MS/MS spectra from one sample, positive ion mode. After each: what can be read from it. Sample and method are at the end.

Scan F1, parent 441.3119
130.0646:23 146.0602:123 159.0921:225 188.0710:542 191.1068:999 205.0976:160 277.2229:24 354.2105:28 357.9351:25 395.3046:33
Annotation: Tentatively the lipid FA 16:1 amide of tryptophan (C27H40N2O3, [M+H]+). Elutes at 331 s.
Peaks:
- 146.0602 C9H8NO+
- 159.0921 C10H11N2+
- 188.0710 C11H10NO2+
- 191.1068 C12H15O2+
- 205.0976 C11H13N2O2+

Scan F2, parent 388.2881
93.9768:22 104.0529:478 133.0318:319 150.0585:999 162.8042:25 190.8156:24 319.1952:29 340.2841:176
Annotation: [M+H]+ of C21H41NO3S; probably Met-C16:0, CCCCCCCCCCCCCCCC(=O)NC(CCSC)C(=O)O or a near isomer. Class: Carboxylic acids and derivatives. Elutes at 339 s.
Peaks:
- 104.0529 C4H10NS+
- 133.0318 C5H9O2S+
- 150.0585 C5H12NO2S+
- 340.2841 C20H38NO3+ (loss of CH4S)
Structure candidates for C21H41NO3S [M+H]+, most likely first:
- 0.84 Met-C16:0, CCCCCCCCCCCCCCCC(=O)NC(CCSC)C(=O)O
- 0.16 other

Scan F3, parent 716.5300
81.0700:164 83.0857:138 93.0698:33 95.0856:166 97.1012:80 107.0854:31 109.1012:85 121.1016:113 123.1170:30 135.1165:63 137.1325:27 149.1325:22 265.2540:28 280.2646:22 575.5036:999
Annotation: Fragments with one fitting formula: 135.1165 C10H15+, 121.1016 C9H13+, 109.1012 C8H13+, 97.1012 C7H13+, 95.0856 C7H11+, 83.0857 C6H11+, 81.0700 C6H9+. Ranked ion formulas (unconfirmed): C39H74NO10+ (score 0.39, explains 98%). Elutes at 463 s.

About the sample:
The study covers: Pseudomonas, Bacillus
MS platform: Q Exactive
Study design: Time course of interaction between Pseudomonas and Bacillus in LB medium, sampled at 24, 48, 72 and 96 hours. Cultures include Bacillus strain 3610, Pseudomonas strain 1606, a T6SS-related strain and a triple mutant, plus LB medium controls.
Time: 72 hours
Title: Pseud Bac timecourse
Repository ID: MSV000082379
